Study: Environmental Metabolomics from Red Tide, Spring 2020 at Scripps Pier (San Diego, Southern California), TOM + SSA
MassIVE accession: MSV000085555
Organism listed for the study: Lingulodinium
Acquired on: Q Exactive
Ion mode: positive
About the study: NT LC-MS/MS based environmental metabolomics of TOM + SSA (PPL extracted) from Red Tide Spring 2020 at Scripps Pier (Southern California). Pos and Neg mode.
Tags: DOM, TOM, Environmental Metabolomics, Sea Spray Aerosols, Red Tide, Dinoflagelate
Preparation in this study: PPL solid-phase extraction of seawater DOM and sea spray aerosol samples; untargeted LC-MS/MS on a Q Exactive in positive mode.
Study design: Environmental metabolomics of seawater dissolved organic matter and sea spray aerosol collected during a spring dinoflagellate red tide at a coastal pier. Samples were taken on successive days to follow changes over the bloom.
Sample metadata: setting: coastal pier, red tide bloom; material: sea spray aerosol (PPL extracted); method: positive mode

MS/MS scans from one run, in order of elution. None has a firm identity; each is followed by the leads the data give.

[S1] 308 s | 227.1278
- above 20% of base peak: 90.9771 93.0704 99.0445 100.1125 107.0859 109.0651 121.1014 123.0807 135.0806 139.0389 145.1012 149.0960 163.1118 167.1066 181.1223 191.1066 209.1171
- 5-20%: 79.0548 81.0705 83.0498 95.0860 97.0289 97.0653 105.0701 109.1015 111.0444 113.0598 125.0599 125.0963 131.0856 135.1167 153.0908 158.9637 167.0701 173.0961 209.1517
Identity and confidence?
C12H19O4+; most likely C12H18O4 as [M+H]+. No structure assigned. (p = 0.88).
Peaks: m/z 79.0548 C6H7+; m/z 81.0705 C6H9+; m/z 83.0498 C5H7O+; m/z 93.0704 C7H9+; m/z 95.0860 C7H11+; m/z 97.0289 C5H5O2+; m/z 97.0653 C6H9O+; m/z 99.0445 C5H7O2+; m/z 105.0701 C8H9+; m/z 107.0859 C8H11+; m/z 109.0651 C7H9O+; m/z 109.1015 C8H13+; m/z 111.0444 C6H7O2+; m/z 113.0598 C6H9O2+; m/z 121.1014 C9H13+; m/z 123.0807 C8H11O+; m/z 125.0599 C7H9O2+; m/z 125.0963 C8H13O+; m/z 131.0856 C10H11+ loss of C2H8O4; m/z 135.0806 C9H11O+ loss of C3H8O3; m/z 135.1167 C10H15+ loss of C2H4O4; m/z 139.0389 C7H7O3+ loss of C5H12O; m/z 145.1012 C11H13+ loss of CH6O4; m/z 149.0960 C10H13O+ loss of C2H6O3; m/z 153.0908 C9H13O2+ loss of C3H6O2; m/z 163.1118 C11H15O+ loss of CH2O2 + H2O; m/z 167.0701 C9H11O3+ loss of C3H8O; m/z 167.1066 C10H15O2+ loss of C2H4O2; m/z 173.0961 C12H13O+ loss of 3 H2O; m/z 181.1223 C11H17O2+ loss of CH2O2; m/z 191.1066 C12H15O2+ loss of 2 H2O; m/z 209.1171 C12H17O3+ loss of H2O

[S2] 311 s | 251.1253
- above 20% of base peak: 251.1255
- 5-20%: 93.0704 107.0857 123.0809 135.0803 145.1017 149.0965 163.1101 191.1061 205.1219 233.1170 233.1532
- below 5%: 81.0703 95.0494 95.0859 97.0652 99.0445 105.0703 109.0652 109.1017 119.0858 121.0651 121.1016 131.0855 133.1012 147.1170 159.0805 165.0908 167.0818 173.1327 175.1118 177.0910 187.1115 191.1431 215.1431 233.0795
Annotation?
C12H20NaO4+; most likely C12H20O4 as [M+Na]+. No structure assigned. (p = 0.75).
Peaks: m/z 81.0703 C6H9+; m/z 93.0704 C7H9+; m/z 95.0494 C6H7O+; m/z 95.0859 C7H11+; m/z 97.0652 C6H9O+; m/z 99.0445 C5H7O2+; m/z 105.0703 C8H9+; m/z 107.0857 C8H11+; m/z 109.0652 C7H9O+; m/z 109.1017 C8H13+; m/z 119.0858 C9H11+; m/z 121.0651 C8H9O+; m/z 121.1016 C9H13+; m/z 123.0809 C8H11O+; m/z 131.0855 C10H11+; m/z 133.1012 C10H13+; m/z 135.0803 C9H11O+; m/z 145.1017 C11H13+; m/z 147.1170 C11H15+; m/z 149.0965 C10H13O+; m/z 159.0805 C11H11O+ loss of CH9NaO3; m/z 163.1101 C9H16NaO+ loss of C3H4O3; m/z 165.0908 C10H13O2+ loss of C2H7NaO2; m/z 175.1118 C12H15O+ loss of H5NaO3; m/z 177.0910 C11H13O2+ loss of CH7NaO2; m/z 251.1255 precursor

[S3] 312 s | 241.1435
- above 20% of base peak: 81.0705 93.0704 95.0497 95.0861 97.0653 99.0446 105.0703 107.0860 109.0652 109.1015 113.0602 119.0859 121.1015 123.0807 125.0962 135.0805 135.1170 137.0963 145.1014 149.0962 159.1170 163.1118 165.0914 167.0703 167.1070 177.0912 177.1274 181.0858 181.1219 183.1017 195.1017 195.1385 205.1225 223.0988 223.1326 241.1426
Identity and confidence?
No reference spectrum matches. Formula: undetermined. Losses from the precursor: H2O to 223.1326, 2 H2O to 205.1225, CH2O2 + H2O to 177.1274, C6H10O4 to 95.0861. Fragments with one fitting formula: 163.1118 C11H15O+, 149.0962 C10H13O+, 137.0963 C9H13O+, 135.1170 C10H15+, 135.0805 C9H11O+, 125.0962 C8H13O+, 123.0807 C8H11O+, 121.1015 C9H13+, 119.0859 C9H11+, 113.0602 C6H9O2+, 109.1015 C8H13+, 109.0652 C7H9O+, 107.0860 C8H11+, 105.0703 C8H9+, 99.0446 C5H7O2+, 97.0653 C6H9O+, 95.0861 C7H11+, 95.0497 C6H7O+, 93.0704 C7H9+, 81.0705 C6H9+.

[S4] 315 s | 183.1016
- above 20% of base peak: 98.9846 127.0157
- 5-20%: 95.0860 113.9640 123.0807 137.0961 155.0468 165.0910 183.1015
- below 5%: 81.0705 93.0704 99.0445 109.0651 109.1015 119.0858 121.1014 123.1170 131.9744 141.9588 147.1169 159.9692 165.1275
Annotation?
The ion is C10H15O3+. A better scan would help confirm this. Some main peaks are unassigned, so the spectrum may be mixed.

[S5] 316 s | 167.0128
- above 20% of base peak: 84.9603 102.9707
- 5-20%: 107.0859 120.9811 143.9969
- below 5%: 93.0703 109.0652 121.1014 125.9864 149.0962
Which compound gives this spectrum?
Likely inorganic or metal-containing ion. (p = 0.80)

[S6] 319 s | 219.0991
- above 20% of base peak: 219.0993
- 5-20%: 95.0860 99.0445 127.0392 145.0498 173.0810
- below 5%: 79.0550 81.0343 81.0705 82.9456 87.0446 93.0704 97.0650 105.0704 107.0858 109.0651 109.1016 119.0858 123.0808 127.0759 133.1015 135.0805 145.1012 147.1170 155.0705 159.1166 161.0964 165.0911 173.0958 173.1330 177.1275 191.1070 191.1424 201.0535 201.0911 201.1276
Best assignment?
Best ion formula, uncertain: C11H16NaO3+. (p = 0.68).
Peaks: m/z 79.0550 C6H7+; m/z 81.0343 C5H5O+; m/z 81.0705 C6H9+; m/z 87.0446 C4H7O2+; m/z 93.0704 C7H9+; m/z 95.0860 C7H11+; m/z 97.0650 C6H9O+; m/z 99.0445 C5H7O2+; m/z 105.0704 C8H9+; m/z 107.0858 C8H11+; m/z 109.0651 C7H9O+; m/z 109.1016 C8H13+; m/z 119.0858 C9H11+; m/z 123.0808 C8H11O+ loss of C3H5NaO2; m/z 127.0392 C6H7O3+ loss of C5H9Na; m/z 127.0759 C7H11O2+ loss of C4H5NaO; m/z 133.1015 C10H13+ loss of CH3NaO3; m/z 135.0805 C9H11O+ loss of C2H5NaO2; m/z 145.1012 C11H13+ loss of H3NaO3; m/z 155.0705 C8H11O3+ loss of C3H5Na; m/z 161.0964 C11H13O+ loss of H3NaO2; m/z 165.0911 C10H13O2+ loss of CH3NaO; m/z 219.0993 precursor
Structure candidates for C11H16O3 [M+Na]+, most likely first: 0.25 CC(C)COC(=O)CCc1ccco1; 0.75 other

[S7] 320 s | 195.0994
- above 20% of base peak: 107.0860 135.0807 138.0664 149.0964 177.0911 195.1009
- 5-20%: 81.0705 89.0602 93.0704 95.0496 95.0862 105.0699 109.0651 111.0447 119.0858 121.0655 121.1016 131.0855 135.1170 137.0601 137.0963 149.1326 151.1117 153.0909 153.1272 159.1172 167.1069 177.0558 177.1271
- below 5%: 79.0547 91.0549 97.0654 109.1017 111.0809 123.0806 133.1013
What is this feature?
Best ion formula, uncertain: C9H16NaO3+. (p = 0.59).
Peaks: m/z 79.0547 C6H7+; m/z 81.0705 C6H9+; m/z 89.0602 C4H9O2+; m/z 91.0549 C7H7+; m/z 93.0704 C7H9+; m/z 95.0496 C6H7O+; m/z 95.0862 C7H11+; m/z 97.0654 C6H9O+ loss of C3H7NaO2; m/z 105.0699 C8H9+ loss of CH7NaO3; m/z 107.0860 C8H11+ loss of CH5NaO3; m/z 109.0651 C7H9O+ loss of C2H7NaO2; m/z 109.1017 C8H13+ loss of CH3NaO3; m/z 111.0447 C6H7O2+ loss of C3H9NaO; m/z 111.0809 C7H11O+ loss of C2H5NaO2; m/z 119.0858 C9H11+ loss of H5NaO3; m/z 121.0655 C8H9O+ loss of CH7NaO2; m/z 121.1016 C9H13+ loss of H3NaO3; m/z 123.0806 C8H11O+ loss of CH5NaO2; m/z 135.0807 C9H11O+ loss of H5NaO2; m/z 137.0963 C9H13O+ loss of H3NaO2; m/z 153.0909 C9H13O2+ loss of H3NaO; m/z 195.1009 precursor

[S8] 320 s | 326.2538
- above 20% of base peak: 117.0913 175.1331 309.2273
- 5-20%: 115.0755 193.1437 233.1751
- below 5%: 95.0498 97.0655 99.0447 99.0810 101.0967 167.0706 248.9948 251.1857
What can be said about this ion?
Tentatively PPG (5), CC(O)COC(C)COC(C)COC(C)COC(C)CO or a related isomer (C15H32O6, [M+NH4]+). Class: Organooxygen compounds. (p = 0.56).
Peaks: m/z 99.0810 C6H11O+; m/z 115.0755 C6H11O2+; m/z 117.0913 C6H13O2+; m/z 175.1331 C9H19O3+; m/z 193.1437 C9H21O4+; m/z 233.1751 C12H25O4+ loss of C3H11NO2; m/z 309.2273 C15H33O6+ loss of NH3
Structure candidates for C15H32O6 [M+NH4]+, most likely first: 0.33 PPG (5), CC(O)COC(C)COC(C)COC(C)COC(C)CO; 0.22 OCCCOCCCOCCCOCCCOCCCO; 0.06 CC(O)COCC(C)OCC(C)OCC(C)OCC(C)O (in silico); 0.04 CC(O)COC(C)COCC(C)OCC(C)OCC(C)O; 0.03 CC(O)COCC(C)OC(C)COCC(C)OC(C)CO; 0.32 other
